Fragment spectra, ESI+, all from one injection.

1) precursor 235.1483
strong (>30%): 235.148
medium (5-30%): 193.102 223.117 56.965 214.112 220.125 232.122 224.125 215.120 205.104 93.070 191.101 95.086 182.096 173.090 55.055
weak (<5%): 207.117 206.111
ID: Neutral losses: C2H4 to 207.117, C3H6 to 193.102. By mass alone: 55.055 C4H7+. It comes off at 4.6 min.

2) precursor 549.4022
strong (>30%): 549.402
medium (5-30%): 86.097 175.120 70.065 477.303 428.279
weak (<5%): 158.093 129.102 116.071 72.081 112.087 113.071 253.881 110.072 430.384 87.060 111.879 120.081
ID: Ion formula probably C30H53N4O5+. It comes off at 4.4 min.
Fragment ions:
- m/z 70.065 C4H8N+
- m/z 72.081 C4H10N+
- m/z 86.097 C5H12N+
- m/z 110.072 C5H8N3+
- m/z 112.087 C5H10N3+
- m/z 113.071 C5H9N2O+
- m/z 116.071 C5H10NO2+
- m/z 120.081 C8H10N+
- m/z 158.093 C6H12N3O2+
- m/z 175.120 C6H15N4O2+
- m/z 549.402 precursor
Possible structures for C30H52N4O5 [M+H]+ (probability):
- Arg-HDCA, CC(CCC(=O)NC(CCCNC(=N)N)C(=O)O)C1CCC2C3CC(O)C4CC(O)CCC4(C)C3CCC12C (in silico) 0.07
- Arg-DCA, CC(CCC(=O)NC(CCCNC(=N)N)C(=O)O)C1CCC2C3CCC4CC(O)CCC4(C)C3CC(O)C12C 0.06
- none of these 0.87

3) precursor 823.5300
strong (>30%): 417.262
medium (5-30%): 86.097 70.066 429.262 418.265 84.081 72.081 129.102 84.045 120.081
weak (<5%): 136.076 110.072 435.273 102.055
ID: By mass alone: 120.081 C8H10N+, 86.097 C5H12N+, 84.081 C5H10N+, 84.045 C4H6NO+, 72.081 C4H10N+, 70.066 C4H8N+. Possible markers: 86.097 (leucine or isoleucine immonium). It comes off at 4.5 min.

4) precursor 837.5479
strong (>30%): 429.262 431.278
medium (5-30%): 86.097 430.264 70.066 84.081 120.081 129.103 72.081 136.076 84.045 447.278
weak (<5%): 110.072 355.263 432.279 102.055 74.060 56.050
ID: By mass alone: 136.076 C8H10NO+, 120.081 C8H10N+, 86.097 C5H12N+, 84.081 C5H10N+, 84.045 C4H6NO+, 72.081 C4H10N+, 70.066 C4H8N+. Possible markers: 86.097 (leucine or isoleucine immonium). It comes off at 4.5 min.

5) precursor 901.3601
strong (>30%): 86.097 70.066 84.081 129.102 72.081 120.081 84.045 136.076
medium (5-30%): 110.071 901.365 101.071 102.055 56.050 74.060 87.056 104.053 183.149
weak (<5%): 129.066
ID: Ion formula probably C48H54N4NaO12+. This ion alone may not settle the call. It comes off at 4.4 min.
Fragment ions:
- m/z 56.050 C3H6N+
- m/z 70.066 C4H8N+
- m/z 72.081 C4H10N+
- m/z 74.060 C3H8NO+
- m/z 84.045 C4H6NO+
- m/z 84.081 C5H10N+
- m/z 86.097 C5H12N+
- m/z 87.056 C3H7N2O+
- m/z 101.071 C4H9N2O+
- m/z 102.055 C4H8NO2+
- m/z 110.071 C5H8N3+
- m/z 120.081 C8H10N+
- m/z 129.066 C5H9N2O2+
- m/z 136.076 C8H10NO+
- m/z 183.149 C10H19N2O+
- m/z 901.365 precursor

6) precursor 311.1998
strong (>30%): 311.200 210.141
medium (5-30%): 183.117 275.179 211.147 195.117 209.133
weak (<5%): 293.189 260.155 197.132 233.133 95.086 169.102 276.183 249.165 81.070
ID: Ion formula probably C21H27O2+. It comes off at 4.6 min.
Fragment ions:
- m/z 183.117 C14H15+ (C7H12O2 lost)
- m/z 195.117 C15H15+ (C6H12O2 lost)
- m/z 209.133 C16H17+ (C5H10O2 lost)
- m/z 210.141 C16H18+•
- m/z 275.179 C21H23+ (2 H2O lost)
- m/z 293.189 C21H25O+ (H2O lost)
- m/z 311.200 precursor

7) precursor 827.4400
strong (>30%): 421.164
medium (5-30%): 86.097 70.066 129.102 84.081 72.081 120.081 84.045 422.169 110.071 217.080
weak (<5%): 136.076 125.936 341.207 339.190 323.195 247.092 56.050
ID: By mass alone: 120.081 C8H10N+, 110.071 C5H8N3+, 86.097 C5H12N+, 84.081 C5H10N+, 84.045 C4H6NO+, 72.081 C4H10N+, 70.066 C4H8N+. Possible markers: 86.097 (leucine or isoleucine immonium), 70.066 (proline immonium). It comes off at 4.6 min.

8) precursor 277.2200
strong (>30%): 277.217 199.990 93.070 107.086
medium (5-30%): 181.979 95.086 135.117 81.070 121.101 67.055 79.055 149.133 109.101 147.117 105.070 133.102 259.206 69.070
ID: By mass alone: 69.070 C5H9+, 67.055 C5H7+. It comes off at 4.4 min.

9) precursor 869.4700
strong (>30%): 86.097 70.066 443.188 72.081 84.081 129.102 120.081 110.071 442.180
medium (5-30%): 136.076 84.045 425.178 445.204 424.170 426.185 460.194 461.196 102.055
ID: By mass alone: 136.076 C8H10NO+, 120.081 C8H10N+, 110.071 C5H8N3+, 102.055 C4H8NO2+, 86.097 C5H12N+, 84.081 C5H10N+, 84.045 C4H6NO+, 72.081 C4H10N+, 70.066 C4H8N+. Possible markers: 136.076 (tyrosine immonium), 120.081 (phenylalanine immonium), 110.071 (histidine immonium). It comes off at 4.6 min.

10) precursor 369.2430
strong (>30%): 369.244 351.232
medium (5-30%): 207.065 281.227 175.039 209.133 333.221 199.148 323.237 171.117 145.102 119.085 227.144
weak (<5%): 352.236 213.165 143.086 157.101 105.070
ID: C24H33O3+; most likely C24H36O5 as [M+H-2H2O]+. No structure assigned. It comes off at 4.4 min.
Fragment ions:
- m/z 105.070 C8H9+
- m/z 119.085 C9H11+
- m/z 143.086 C11H11+
- m/z 145.102 C11H13+
- m/z 157.101 C12H13+
- m/z 171.117 C13H15+ (C11H18O3 lost)
- m/z 175.039 C10H7O3+ (C14H26 lost)
- m/z 199.148 C15H19+ (C9H14O3 lost)
- m/z 209.133 C16H17+ (C8H16O3 lost)
- m/z 213.165 C16H21+ (C8H12O3 lost)
- m/z 227.144 C16H19O+ (C8H14O2 lost)
- m/z 281.227 C21H29+ (C3H4O3 lost)
- m/z 323.237 C23H31O+ (CH2O2 lost)
- m/z 333.221 C24H29O+ (2 H2O lost)
- m/z 351.232 C24H31O2+ (H2O lost)
- m/z 369.244 precursor
Possible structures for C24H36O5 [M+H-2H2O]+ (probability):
- CC(CC(=O)C(=O)O)C1CCC2C3C(O)CC4CC(=O)CCC4(C)C3CCC12C (in silico) 0.19
- 7beta-hydroxy-3,12-dioxo-5beta-cholan-24-oate, CC(CCC(=O)O)C1CCC2C3C(O)CC4CC(=O)CCC4(C)C3CC(=O)C12C 0.06
- none of these 0.75

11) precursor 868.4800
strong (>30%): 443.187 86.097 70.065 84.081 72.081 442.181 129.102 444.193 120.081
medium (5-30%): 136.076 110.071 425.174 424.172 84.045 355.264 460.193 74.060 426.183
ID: By mass alone: 120.081 C8H10N+, 110.071 C5H8N3+, 86.097 C5H12N+, 84.081 C5H10N+, 84.045 C4H6NO+, 74.060 C3H8NO+, 72.081 C4H10N+, 70.065 C4H8N+. Possible markers: 120.081 (phenylalanine immonium), 110.071 (histidine immonium), 86.097 (leucine or isoleucine immonium). It comes off at 4.6 min.

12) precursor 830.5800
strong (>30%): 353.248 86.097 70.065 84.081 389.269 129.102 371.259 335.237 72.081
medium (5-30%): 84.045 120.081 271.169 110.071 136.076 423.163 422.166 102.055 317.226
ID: [2M+NH4]+ of C24H38O5; best candidate, uncertain: 7-Ketodeoxycholic acid, CC(CCC(=O)O)C1CCC2C3C(=O)CC4CC(O)CCC4(C)C3CC(O)C12C. This ion alone may not settle the call. It comes off at 4.6 min.
Fragment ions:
- m/z 70.065 C4H8N+
- m/z 72.081 C4H10N+
- m/z 84.045 C4H6NO+
- m/z 84.081 C5H10N+
- m/z 86.097 C5H12N+
- m/z 102.055 C4H8NO2+
- m/z 120.081 C8H10N+
- m/z 136.076 C8H10NO+
- m/z 271.169 C18H23O2+
- m/z 317.226 C24H29+
- m/z 335.237 C24H31O+
- m/z 353.248 C24H33O2+
- m/z 371.259 C24H35O3+
- m/z 389.269 C24H37O4+

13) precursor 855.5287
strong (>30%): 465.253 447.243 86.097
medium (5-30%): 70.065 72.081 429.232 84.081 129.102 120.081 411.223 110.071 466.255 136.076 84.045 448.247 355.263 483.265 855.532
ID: By mass alone: 136.076 C8H10NO+, 120.081 C8H10N+, 110.071 C5H8N3+, 86.097 C5H12N+, 84.081 C5H10N+, 84.045 C4H6NO+, 72.081 C4H10N+, 70.065 C4H8N+. Possible markers: 86.097 (leucine or isoleucine immonium), 84.081 (lysine or pipecolate immonium), 70.065 (proline immonium). It comes off at 4.8 min.

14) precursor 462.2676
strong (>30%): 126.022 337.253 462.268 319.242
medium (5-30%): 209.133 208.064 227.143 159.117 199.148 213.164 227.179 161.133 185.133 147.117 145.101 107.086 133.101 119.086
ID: Ion formula probably C26H40NO4S+. It comes off at 4.4 min.
Fragment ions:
- m/z 107.086 C8H11+
- m/z 119.086 C9H11+
- m/z 126.022 C2H8NO3S+
- m/z 133.101 C10H13+
- m/z 145.101 C11H13+
- m/z 147.117 C11H15+
- m/z 159.117 C12H15+
- m/z 161.133 C12H17+
- m/z 185.133 C14H17+
- m/z 199.148 C15H19+
- m/z 208.064 C7H14NO4S+
- m/z 209.133 C16H17+
- m/z 213.164 C16H21+
- m/z 227.143 C16H19O+
- m/z 227.179 C17H23+
- m/z 319.242 C24H31+ (C2H9NO4S lost)
- m/z 337.253 C24H33O+ (C2H7NO3S lost)
- m/z 462.268 precursor

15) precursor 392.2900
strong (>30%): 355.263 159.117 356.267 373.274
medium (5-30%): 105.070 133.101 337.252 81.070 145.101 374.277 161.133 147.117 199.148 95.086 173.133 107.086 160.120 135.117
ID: By mass alone: 173.133 C13H17+, 161.133 C12H17+, 159.117 C12H15+, 147.117 C11H15+, 145.101 C11H13+, 135.117 C10H15+, 133.101 C10H13+, 107.086 C8H11+, 105.070 C8H9+, 95.086 C7H11+, 81.070 C6H9+. It comes off at 4.6 min.

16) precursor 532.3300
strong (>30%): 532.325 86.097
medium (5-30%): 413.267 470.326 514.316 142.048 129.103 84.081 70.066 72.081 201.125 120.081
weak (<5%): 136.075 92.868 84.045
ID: By mass alone: 120.081 C8H10N+, 86.097 C5H12N+, 84.081 C5H10N+, 84.045 C4H6NO+, 72.081 C4H10N+, 70.066 C4H8N+. Possible markers: 86.097 (leucine or isoleucine immonium), 84.081 (lysine or pipecolate immonium), 70.066 (proline immonium). It comes off at 4.4 min.

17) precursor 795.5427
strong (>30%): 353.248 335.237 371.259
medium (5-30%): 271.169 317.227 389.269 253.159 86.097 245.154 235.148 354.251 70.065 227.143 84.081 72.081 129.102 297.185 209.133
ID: By mass alone: 86.097 C5H12N+, 84.081 C5H10N+, 72.081 C4H10N+, 70.065 C4H8N+. It comes off at 4.6 min.

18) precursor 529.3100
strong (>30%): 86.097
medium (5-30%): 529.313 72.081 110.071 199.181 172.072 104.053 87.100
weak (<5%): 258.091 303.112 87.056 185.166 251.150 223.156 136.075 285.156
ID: By mass alone: 172.072 C6H10N3O3+, 110.071 C5H8N3+, 86.097 C5H12N+, 72.081 C4H10N+. Possible markers: 110.071 (histidine immonium), 86.097 (leucine or isoleucine immonium). It comes off at 4.5 min.

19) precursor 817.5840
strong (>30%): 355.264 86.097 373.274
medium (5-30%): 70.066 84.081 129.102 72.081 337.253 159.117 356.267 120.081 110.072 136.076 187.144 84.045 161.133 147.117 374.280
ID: By mass alone: 161.133 C12H17+, 159.117 C12H15+, 147.117 C11H15+, 136.076 C8H10NO+, 120.081 C8H10N+, 110.072 C5H8N3+, 86.097 C5H12N+, 84.081 C5H10N+, 84.045 C4H6NO+, 72.081 C4H10N+, 70.066 C4H8N+. Possible markers: 120.081 (phenylalanine immonium), 86.097 (leucine or isoleucine immonium), 84.081 (lysine or pipecolate immonium). It comes off at 4.5 min.

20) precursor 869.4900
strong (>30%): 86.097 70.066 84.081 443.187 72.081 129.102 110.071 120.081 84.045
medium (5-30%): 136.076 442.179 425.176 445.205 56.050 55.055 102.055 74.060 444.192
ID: By mass alone: 136.076 C8H10NO+, 120.081 C8H10N+, 110.071 C5H8N3+, 102.055 C4H8NO2+, 86.097 C5H12N+, 84.081 C5H10N+, 84.045 C4H6NO+, 74.060 C3H8NO+, 72.081 C4H10N+, 70.066 C4H8N+, 56.050 C3H6N+, 55.055 C4H7+. Possible markers: 136.076 (tyrosine immonium), 120.081 (phenylalanine immonium), 110.071 (histidine immonium). It comes off at 4.6 min.

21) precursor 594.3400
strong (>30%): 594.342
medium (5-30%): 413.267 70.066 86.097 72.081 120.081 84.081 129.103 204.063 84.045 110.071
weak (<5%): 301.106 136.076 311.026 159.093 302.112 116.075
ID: Likely Tyr-CA, CC(CCC(=O)NC(Cc1ccc(O)cc1)C(=O)O)C1CCC2C3C(O)CC4CC(O)CCC4(C)C3CC(O)C12C or a close isomer (C33H49NO7, [M+Na]+). This scan alone may not settle the call. It comes off at 4.7 min.
Fragment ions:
- m/z 70.066 C4H8N+
- m/z 72.081 C4H10N+
- m/z 84.045 C4H6NO+
- m/z 84.081 C5H10N+
- m/z 86.097 C5H12N+
- m/z 120.081 C8H10N+
- m/z 136.076 C8H10NO+
- m/z 204.063 C9H11NNaO3+
- m/z 301.106 C15H18NaO5+
- m/z 302.112 C15H19NaO5+•
- m/z 413.267 C24H38NaO4+ (C9H11NO3 lost)
- m/z 594.342 precursor
Possible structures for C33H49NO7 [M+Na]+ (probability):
- Tyr-CA, CC(CCC(=O)NC(Cc1ccc(O)cc1)C(=O)O)C1CCC2C3C(O)CC4CC(O)CCC4(C)C3CC(O)C12C 0.24
- CC(CCC(=O)NC(Cc1ccc(O)cc1)C(=O)O)C1C(O)CC2C3C(O)CC4CC(O)CCC4(C)C3CCC21C (in silico) 0.04
- none of these 0.72

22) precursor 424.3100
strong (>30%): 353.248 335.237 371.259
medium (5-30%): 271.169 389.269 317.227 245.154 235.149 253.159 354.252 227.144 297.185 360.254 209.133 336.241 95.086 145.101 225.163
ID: By mass alone: 145.101 C11H13+, 95.086 C7H11+. It comes off at 4.5 min.

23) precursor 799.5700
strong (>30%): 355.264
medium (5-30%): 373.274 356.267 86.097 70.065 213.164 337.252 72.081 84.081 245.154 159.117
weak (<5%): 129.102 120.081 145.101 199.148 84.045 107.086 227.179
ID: By mass alone: 159.117 C12H15+, 86.097 C5H12N+, 84.081 C5H10N+, 72.081 C4H10N+, 70.065 C4H8N+. It comes off at 4.8 min.

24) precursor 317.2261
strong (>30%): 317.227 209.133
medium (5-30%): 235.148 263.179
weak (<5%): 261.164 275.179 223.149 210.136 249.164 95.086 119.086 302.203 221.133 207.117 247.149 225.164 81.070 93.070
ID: Ion formula probably C24H29+. It comes off at 4.6 min.
Fragment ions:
- m/z 81.070 C6H9+
- m/z 95.086 C7H11+
- m/z 119.086 C9H11+ (C15H18 lost)
- m/z 207.117 C16H15+ (C8H14 lost)
- m/z 209.133 C16H17+ (C8H12 lost)
- m/z 221.133 C17H17+ (C7H12 lost)
- m/z 223.149 C17H19+ (C7H10 lost)
- m/z 225.164 C17H21+ (C7H8 lost)
- m/z 235.148 C18H19+ (C6H10 lost)
- m/z 247.149 C19H19+ (C5H10 lost)
- m/z 249.164 C19H21+ (C5H8 lost)
- m/z 261.164 C20H21+ (C4H8 lost)
- m/z 263.179 C20H23+ (C4H6 lost)
- m/z 275.179 C21H23+ (C3H6 lost)
- m/z 317.227 precursor

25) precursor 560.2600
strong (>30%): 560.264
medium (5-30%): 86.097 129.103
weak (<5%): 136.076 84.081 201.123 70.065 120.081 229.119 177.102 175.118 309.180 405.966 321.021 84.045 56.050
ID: Candidate ion formulas, none certain: C28H38N3O9+ (90% of fragment height). By mass alone: 136.076 C8H10NO+, 120.081 C8H10N+, 86.097 C5H12N+, 84.081 C5H10N+, 70.065 C4H8N+. Possible markers: 136.076 (tyrosine immonium), 86.097 (leucine or isoleucine immonium), 84.081 (lysine or pipecolate immonium). It comes off at 4.6 min.

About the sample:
Organism: Mus musculus
Mass spectrometer: Q Exactive
Extract: methanol-water (1:1)
Method: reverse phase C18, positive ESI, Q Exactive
Dataset: ABX 3D Mouse Plates 1-16
Repository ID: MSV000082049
